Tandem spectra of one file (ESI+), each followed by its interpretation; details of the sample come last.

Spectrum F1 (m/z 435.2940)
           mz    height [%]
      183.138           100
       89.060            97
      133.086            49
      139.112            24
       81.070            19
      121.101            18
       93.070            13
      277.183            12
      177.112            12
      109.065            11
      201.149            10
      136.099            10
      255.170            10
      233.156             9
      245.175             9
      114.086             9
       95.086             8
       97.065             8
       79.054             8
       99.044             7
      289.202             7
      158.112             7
Low-mass fragments fit 139.112 C9H15O+, 121.101 C9H13+, 109.065 C7H9O+, 99.044 C5H7O2+, 97.065 C6H9O+, 95.086 C7H11+, 93.070 C7H9+, 89.060 C4H9O2+, 81.070 C6H9+, 79.054 C6H7+. Commonly read as 89.060 (polyethylene glycol unit), though other structures fit. Formula: undetermined. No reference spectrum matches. Retention 451 s.

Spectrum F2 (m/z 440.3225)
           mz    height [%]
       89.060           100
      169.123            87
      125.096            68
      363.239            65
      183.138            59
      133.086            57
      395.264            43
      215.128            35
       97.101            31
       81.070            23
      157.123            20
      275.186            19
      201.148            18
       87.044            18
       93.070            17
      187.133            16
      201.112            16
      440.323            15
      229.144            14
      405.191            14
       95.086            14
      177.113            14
Best ion formula, uncertain: C21H46NO8+. Retention 446 s.
Peaks:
  81.070 = C6H9+
  87.044 = C4H7O2+
  89.060 = C4H9O2+
  93.070 = C7H9+
  95.086 = C7H11+
  97.101 = C7H13+
  125.096 = C8H13O+
  157.123 = C9H17O2+
  169.123 = C10H17O2+
  177.113 = C8H17O4+
  183.138 = C11H19O2+
  187.133 = C10H19O3+
  201.112 = C10H17O4+
  201.148 = C11H21O3+
  215.128 = C11H19O4+
  229.144 = C12H21O4+
  363.239 = C18H35O7+ loss of C3H11NO
  395.264 = C19H39O8+ loss of C2H7N
  440.323 = C21H46NO8+ (precursor)

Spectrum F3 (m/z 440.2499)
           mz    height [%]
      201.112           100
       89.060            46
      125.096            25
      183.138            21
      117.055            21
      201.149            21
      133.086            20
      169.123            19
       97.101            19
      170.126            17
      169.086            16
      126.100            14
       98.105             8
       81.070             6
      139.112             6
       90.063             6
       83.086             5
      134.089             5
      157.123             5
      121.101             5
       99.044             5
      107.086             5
Ranked ion formulas (unconfirmed): C19H38NO10+ (score 0.65, explains 81%). The first would be C19H34O10 as [M+NH4]+. Under C19H38NO10+: assigned ions: 201.149 C11H21O3+, 201.112 C10H17O4+, 183.138 C11H19O2+, 169.123 C10H17O2+, 169.086 C9H13O3+, 157.123 C9H17O2+, 139.112 C9H15O+, 125.096 C8H13O+, 121.101 C9H13+, 117.055 C5H9O3+, 107.086 C8H11+, 99.044 C5H7O2+, 97.101 C7H13+, 89.060 C4H9O2+, 83.086 C6H11+, 81.070 C6H9+. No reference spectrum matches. Retention 451 s.

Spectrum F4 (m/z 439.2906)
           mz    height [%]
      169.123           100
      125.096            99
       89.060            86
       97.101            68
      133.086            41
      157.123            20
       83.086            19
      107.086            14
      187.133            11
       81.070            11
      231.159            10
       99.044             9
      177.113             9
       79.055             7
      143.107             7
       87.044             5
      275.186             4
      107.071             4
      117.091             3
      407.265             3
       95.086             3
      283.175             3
Best ion formula, uncertain: C21H43O9+. This ion alone may not settle the call. Retention 452 s.
Peaks:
  79.055 = C6H7+
  81.070 = C6H9+
  83.086 = C6H11+
  87.044 = C4H7O2+
  89.060 = C4H9O2+
  97.101 = C7H13+
  99.044 = C5H7O2+
  107.086 = C8H11+
  125.096 = C8H13O+
  143.107 = C8H15O2+
  157.123 = C9H17O2+
  169.123 = C10H17O2+
  177.113 = C8H17O4+
  187.133 = C10H19O3+
  231.159 = C12H23O4+

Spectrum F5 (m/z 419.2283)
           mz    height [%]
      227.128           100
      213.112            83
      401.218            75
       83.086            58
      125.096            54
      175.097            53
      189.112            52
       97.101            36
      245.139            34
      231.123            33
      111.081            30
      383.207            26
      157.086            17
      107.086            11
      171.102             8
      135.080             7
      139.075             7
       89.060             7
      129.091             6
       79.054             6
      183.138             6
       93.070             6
Best ion formula, uncertain: C20H35O9+. Retention 449 s.
Peaks:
  79.054 = C6H7+
  83.086 = C6H11+
  89.060 = C4H9O2+
  93.070 = C7H9+
  97.101 = C7H13+
  107.086 = C8H11+
  111.081 = C7H11O+
  125.096 = C8H13O+
  129.091 = C7H13O2+
  135.080 = C9H11O+
  139.075 = C8H11O2+
  157.086 = C8H13O3+
  171.102 = C9H15O3+
  175.097 = C8H15O4+
  183.138 = C11H19O2+
  189.112 = C9H17O4+
  213.112 = C11H17O4+
  227.128 = C12H19O4+
  231.123 = C11H19O5+
  245.139 = C12H21O5+
  383.207 = C20H31O7+ loss of 2 H2O
  401.218 = C20H33O8+ loss of H2O

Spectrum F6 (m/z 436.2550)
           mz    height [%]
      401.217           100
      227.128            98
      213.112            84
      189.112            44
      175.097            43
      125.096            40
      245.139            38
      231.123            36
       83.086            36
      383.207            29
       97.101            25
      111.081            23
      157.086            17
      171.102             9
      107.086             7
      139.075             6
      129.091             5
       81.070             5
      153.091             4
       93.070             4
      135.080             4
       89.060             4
Best ion formula, uncertain: C20H38NO9+. Retention 448 s.
Peaks:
  81.070 = C6H9+
  83.086 = C6H11+
  93.070 = C7H9+
  97.101 = C7H13+
  107.086 = C8H11+
  111.081 = C7H11O+
  125.096 = C8H13O+
  129.091 = C7H13O2+
  135.080 = C9H11O+
  139.075 = C8H11O2+
  153.091 = C9H13O2+
  157.086 = C8H13O3+
  171.102 = C9H15O3+
  175.097 = C8H15O4+
  189.112 = C9H17O4+
  213.112 = C11H17O4+
  227.128 = C12H19O4+
  231.123 = C11H19O5+
  245.139 = C12H21O5+
  383.207 = C20H31O7+ loss of 2 H2O + NH3
  401.217 = C20H33O8+ loss of H2O + NH3

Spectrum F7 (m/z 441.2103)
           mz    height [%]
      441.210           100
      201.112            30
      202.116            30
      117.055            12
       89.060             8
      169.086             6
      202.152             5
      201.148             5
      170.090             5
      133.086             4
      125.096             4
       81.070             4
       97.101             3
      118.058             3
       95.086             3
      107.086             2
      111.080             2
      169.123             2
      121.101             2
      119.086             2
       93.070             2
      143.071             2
Best ion formula, uncertain: C20H34NaO9+. Retention 450 s.
Peaks:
  81.070 = C6H9+
  89.060 = C4H9O2+
  93.070 = C7H9+
  95.086 = C7H11+
  97.101 = C7H13+
  107.086 = C8H11+
  111.080 = C7H11O+
  117.055 = C5H9O3+
  119.086 = C9H11+
  121.101 = C9H13+
  125.096 = C8H13O+
  143.071 = C7H11O3+
  169.086 = C9H13O3+
  169.123 = C10H17O2+
  201.112 = C10H17O4+
  441.210 = C20H34NaO9+ (precursor)

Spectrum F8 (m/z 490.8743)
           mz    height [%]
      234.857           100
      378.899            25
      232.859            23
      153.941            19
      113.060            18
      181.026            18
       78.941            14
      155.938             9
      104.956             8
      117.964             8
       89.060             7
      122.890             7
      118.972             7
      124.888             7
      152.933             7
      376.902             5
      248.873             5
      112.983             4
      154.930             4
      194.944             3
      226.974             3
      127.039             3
Low-mass fragments fit 113.060 C6H9O2+, 89.060 C4H9O2+. Formula: undetermined. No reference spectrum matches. Retention 447 s.

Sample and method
Source given for the study: environmental samples
MS platform: Q Exactive
Sample: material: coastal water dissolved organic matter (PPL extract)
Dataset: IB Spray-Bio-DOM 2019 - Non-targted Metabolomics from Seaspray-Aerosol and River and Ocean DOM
